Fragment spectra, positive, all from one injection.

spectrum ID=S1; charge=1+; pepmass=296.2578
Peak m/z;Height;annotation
232.9285;1.000;
279.2320;0.896;C18H31O2+
81.0701;0.744;C6H9+
57.0704;0.637;C4H9+
141.1273;0.601;C9H17O+
95.0855;0.599;C7H11+
71.0859;0.506;C5H11+
121.1012;0.506;C9H13+
250.9389;0.454;
67.0546;0.431;C5H7+
84.9598;0.338;
109.1014;0.332;C8H13+
123.1167;0.331;C9H15+
93.0701;0.323;C7H9+
69.0702;0.320;C5H9+
255.9439;0.288;
83.0857;0.277;C6H11+
107.0857;0.258;C8H11+
214.9174;0.243;
135.1170;0.228;C10H15+
186.9233;0.214;
158.9282;0.195;
183.1383;0.195;C11H19O2+
261.2217;0.185;C18H29O+
79.0546;0.182;C6H7+
204.9334;0.180;
296.2586;0.168;precursor
97.1013;0.158;C7H13+
149.1326;0.152;C11H17+
153.1275;0.148;C10H17O+
119.0855;0.122;C9H11+
97.0650;0.119;C6H9O+
147.1171;0.119;C11H15+
55.0548;0.119;C4H7+
219.2114;0.075;C16H27+
139.1120;0.073;C9H15O+
Result: Tentative composition C18H34NO2+. Retention time: 378 s.

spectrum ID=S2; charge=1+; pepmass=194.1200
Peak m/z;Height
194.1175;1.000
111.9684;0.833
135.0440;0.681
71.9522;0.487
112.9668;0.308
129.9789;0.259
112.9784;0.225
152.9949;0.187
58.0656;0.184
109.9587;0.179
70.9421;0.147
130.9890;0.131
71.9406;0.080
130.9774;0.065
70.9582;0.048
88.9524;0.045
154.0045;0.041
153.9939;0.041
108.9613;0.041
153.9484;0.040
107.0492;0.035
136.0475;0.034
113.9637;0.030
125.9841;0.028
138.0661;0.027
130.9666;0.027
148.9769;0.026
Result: C11H16NO2+; most likely C11H15NO2 as [M+H]+. No structure assigned. Much of the strong signal is not assigned to this ion. Retention time: 375 s.

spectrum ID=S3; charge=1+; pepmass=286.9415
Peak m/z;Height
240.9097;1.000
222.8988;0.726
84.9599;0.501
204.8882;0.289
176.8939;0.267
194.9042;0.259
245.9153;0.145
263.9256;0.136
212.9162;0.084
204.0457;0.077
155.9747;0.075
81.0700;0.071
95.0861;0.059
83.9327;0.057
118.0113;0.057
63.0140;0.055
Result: Reads as inorganic or metal-containing ion. Retention time: 365 s.

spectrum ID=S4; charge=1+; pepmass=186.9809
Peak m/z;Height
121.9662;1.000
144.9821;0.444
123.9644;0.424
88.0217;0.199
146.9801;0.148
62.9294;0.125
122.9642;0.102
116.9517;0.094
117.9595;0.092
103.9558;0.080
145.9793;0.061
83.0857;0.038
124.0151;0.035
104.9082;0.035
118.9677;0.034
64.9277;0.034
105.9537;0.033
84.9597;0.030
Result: Reads as inorganic or metal-containing ion. Retention time: 374 s.

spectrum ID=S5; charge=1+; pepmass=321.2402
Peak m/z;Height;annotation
321.2396;1.000;precursor
95.0857;0.134;C7H11+
69.0450;0.089;
81.0700;0.064;C6H9+
109.1011;0.058;C8H13+
67.0544;0.047;C5H7+
93.0701;0.028;C7H9+
111.0440;0.028;C6H7O2+
303.2317;0.025;
121.1013;0.024;C9H13+
135.1171;0.020;C10H15+
256.8427;0.020;
274.8513;0.019;
303.2657;0.015;
285.2206;0.015;
253.9887;0.013;
97.0651;0.012;C6H9O+
276.0374;0.012;
85.0287;0.012;C4H5O2+
132.9825;0.012;
70.0869;0.012;
108.8520;0.011;
61.9665;0.011;
Result: [M+Na]+ of C18H34O3; a weak lead is FA 18:1+1O, CCCCCCCCC1OC1CCCCCCCC(=O)O or something close to it. This scan alone may not settle the call. Retention time: 378 s.
Structure candidates for C18H34O3 [M+Na]+, most likely first: FA 18:1+1O, CCCCCCCCC1OC1CCCCCCCC(=O)O 0.35 | 8-[3-(2-hydroxyoctyl)oxiran-2-yl]octanal, CCCCCCC(O)CC1OC1CCCCCCCC=O 0.03 | something else 0.62

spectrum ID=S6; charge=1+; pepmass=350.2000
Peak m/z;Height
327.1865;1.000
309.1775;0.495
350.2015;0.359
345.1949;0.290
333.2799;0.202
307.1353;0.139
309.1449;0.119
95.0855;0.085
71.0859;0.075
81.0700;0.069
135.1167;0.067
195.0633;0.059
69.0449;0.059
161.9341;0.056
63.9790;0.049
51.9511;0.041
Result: Small ions: 135.1167 C10H15+, 95.0855 C7H11+, 81.0700 C6H9+, 71.0859 C5H11+, 69.0449 C3H5N2+. Retention time: 377 s.

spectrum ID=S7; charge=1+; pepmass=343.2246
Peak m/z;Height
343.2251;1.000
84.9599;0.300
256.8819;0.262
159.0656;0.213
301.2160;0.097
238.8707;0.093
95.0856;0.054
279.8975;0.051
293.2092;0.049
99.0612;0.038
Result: Tentative composition C20H32NaO3+. This ion alone may not settle the call. Retention time: 372 s.

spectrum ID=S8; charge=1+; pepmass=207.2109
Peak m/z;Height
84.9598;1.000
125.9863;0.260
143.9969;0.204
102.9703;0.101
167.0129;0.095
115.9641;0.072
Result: Tentative composition C15H27+. This ion alone may not settle the call. Much of the strong signal is not assigned to this ion. Retention time: 377 s.

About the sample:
MS platform: Q Exactive
Method: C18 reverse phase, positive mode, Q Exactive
Run type: blank
Project: ONR Primary - plasma
